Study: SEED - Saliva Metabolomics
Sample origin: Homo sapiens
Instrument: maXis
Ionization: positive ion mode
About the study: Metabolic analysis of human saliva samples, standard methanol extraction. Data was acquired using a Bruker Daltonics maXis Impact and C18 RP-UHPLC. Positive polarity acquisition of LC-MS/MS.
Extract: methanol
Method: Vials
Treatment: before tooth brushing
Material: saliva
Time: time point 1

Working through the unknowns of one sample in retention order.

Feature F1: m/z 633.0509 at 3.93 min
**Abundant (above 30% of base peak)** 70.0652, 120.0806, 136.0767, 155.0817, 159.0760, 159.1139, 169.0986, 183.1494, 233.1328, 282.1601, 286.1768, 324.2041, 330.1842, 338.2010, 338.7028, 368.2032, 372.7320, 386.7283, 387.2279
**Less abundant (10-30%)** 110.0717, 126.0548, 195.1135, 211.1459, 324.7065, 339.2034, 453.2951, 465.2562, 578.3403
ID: By mass alone: 136.0767 C8H10NO+, 120.0806 C8H10N+, 70.0652 C4H8N+.

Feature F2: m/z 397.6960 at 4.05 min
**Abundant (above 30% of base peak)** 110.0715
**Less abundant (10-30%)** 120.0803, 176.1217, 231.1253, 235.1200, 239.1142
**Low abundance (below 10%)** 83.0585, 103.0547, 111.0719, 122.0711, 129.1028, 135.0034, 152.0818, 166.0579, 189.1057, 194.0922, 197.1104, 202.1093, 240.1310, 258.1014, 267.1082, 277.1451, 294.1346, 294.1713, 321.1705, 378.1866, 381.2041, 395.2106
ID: By mass alone: 120.0803 C8H10N+, 110.0715 C5H8N3+, 103.0547 C8H7+.

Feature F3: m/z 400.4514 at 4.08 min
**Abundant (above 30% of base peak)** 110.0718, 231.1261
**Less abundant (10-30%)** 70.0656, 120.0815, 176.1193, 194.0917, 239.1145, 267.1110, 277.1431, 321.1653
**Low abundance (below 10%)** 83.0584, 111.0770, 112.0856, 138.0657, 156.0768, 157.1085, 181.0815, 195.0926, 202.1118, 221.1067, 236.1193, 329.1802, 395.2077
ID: By mass alone: 157.1085 C6H13N4O+, 156.0768 C6H10N3O2+, 138.0657 C6H8N3O+, 120.0815 C8H10N+, 70.0656 C4H8N+.

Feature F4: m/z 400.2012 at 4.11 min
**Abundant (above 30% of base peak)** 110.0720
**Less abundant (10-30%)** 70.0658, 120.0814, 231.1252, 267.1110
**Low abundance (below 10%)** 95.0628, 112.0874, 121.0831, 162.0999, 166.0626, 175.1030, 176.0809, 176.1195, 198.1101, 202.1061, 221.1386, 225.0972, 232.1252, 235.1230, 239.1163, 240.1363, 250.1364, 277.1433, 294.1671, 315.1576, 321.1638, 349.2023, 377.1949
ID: By mass alone: 120.0814 C8H10N+, 70.0658 C4H8N+.

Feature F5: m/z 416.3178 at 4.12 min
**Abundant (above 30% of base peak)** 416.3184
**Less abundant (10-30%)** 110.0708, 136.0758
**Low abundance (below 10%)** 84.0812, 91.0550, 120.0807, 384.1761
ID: Ion formula probably C26H42NO3+. Confidence 0.72.
Peak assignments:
  84.0812 C5H10N+
  91.0550 C7H7+
  120.0807 C8H10N+
  136.0758 C8H10NO+
  416.3184 precursor
Candidates, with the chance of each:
  CCCCCCCCCCCCCC=CC1NC(=O)OC1COCc1ccccc1 as [M+H]+: 11%
  2-(heptadecanoylamino)-3-(4-hydroxyphenyl)propanoic acid, CCCCCCCCCCCCCCCCC(=O)NC(Cc1ccc(O)cc1)C(=O)O as [M+H-H2O]+: 6%
  not listed: 83%

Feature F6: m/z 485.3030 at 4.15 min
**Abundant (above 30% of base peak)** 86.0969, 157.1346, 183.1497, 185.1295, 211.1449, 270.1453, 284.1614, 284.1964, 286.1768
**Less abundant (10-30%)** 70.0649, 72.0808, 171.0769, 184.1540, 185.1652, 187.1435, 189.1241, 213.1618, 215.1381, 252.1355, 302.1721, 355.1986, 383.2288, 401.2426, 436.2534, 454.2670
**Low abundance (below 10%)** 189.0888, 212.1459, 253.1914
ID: By mass alone: 171.0769 C7H11N2O3+, 157.1346 C8H17N2O+, 86.0969 C5H12N+, 72.0808 C4H10N+, 70.0649 C4H8N+.

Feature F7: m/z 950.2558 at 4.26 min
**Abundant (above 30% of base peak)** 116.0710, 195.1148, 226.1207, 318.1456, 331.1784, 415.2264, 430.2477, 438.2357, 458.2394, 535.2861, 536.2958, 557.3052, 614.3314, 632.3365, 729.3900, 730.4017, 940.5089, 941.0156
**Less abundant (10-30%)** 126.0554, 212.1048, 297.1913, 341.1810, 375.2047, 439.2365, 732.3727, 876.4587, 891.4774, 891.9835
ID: By mass alone: 116.0710 C5H10NO2+.

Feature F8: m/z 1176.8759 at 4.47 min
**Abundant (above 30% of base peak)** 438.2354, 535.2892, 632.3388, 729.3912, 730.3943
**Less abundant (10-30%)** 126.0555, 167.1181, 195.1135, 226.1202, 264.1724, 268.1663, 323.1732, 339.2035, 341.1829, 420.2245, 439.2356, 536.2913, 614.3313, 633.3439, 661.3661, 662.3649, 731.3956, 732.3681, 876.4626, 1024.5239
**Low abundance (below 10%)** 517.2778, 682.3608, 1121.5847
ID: By mass alone: 126.0555 C6H8NO2+.
